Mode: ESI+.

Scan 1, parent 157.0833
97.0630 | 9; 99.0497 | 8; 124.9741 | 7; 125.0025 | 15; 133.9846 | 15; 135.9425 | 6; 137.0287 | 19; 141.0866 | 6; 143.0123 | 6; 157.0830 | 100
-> Ion formula C6H14NaO3+; adduct and structure open. Another ion of the same compound would help confirm this. Elutes at 0.7 min.

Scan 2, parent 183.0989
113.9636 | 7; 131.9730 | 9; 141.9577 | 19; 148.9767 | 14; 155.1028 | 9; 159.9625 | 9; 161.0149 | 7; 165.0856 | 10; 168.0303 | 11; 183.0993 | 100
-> Reads as inorganic or metal-containing ion. This scan alone may not settle the call. Estimated probability 0.77. Elutes at 0.8 min.

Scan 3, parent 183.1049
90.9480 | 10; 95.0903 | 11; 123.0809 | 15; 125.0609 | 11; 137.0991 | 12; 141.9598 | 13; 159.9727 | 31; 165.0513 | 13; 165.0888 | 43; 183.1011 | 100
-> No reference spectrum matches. No formula scored well. Precursor loses CH2O2 to 137.0991. Elutes at 1.4 min.

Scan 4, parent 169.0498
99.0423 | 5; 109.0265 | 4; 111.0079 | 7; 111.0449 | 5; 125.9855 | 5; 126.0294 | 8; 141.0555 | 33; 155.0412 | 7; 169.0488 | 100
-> Ion formula C8H9O4+; adduct and structure open. This scan alone may not settle the call. Elutes at 1.6 min.

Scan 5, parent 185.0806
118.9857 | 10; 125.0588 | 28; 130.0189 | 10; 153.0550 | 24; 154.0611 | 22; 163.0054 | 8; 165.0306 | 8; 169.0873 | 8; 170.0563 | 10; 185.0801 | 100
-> Ion C9H13O4+, likely [M+H]+ of C9H12O4; structure open. Elutes at 1.9 min.

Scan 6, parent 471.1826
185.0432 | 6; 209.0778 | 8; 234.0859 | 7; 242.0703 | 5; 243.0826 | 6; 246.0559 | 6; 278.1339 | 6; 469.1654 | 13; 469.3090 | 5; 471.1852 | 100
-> Ion formula probably C20H32NaO11+. Another ion of the same compound would help confirm this. Elutes at 2.3 min.

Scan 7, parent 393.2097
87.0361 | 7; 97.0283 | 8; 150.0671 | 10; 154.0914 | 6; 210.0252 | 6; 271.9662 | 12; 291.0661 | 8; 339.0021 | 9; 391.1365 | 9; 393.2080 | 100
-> Ion formula C16H34NaO9+; adduct and structure open. Another ion of the same compound would help confirm this. Elutes at 2.3 min.

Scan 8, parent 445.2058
133.0992 | 5; 145.1029 | 6; 193.0844 | 7; 201.1270 | 5 = C14H17O+; 211.1124 | 8; 217.1240 | 4; 229.1211 | 7 = C15H17O2+; 247.1333 | 30 = C15H19O3+; 265.1440 | 100 = C15H21O4+; 266.1471 | 12
-> Tentatively dihydrophaseic acid 4-O-glucoside, CC(C=CC1(O)C2(C)COC1(C)CC(OC1OC(CO)C(O)C(O)C1O)C2)=CC(=O)O or a related isomer (C21H32O10, [M+H]+). This scan alone may not settle the call. Estimated probability 0.56. Elutes at 2.3 min.
Structure candidates for C21H32O10 [M+H]+, most likely first: dihydrophaseic acid 4-O-glucoside, CC(C=CC1(O)C2(C)COC1(C)CC(OC1OC(CO)C(O)C(O)C1O)C2)=CC(=O)O, p=0.56; not listed, p=0.44
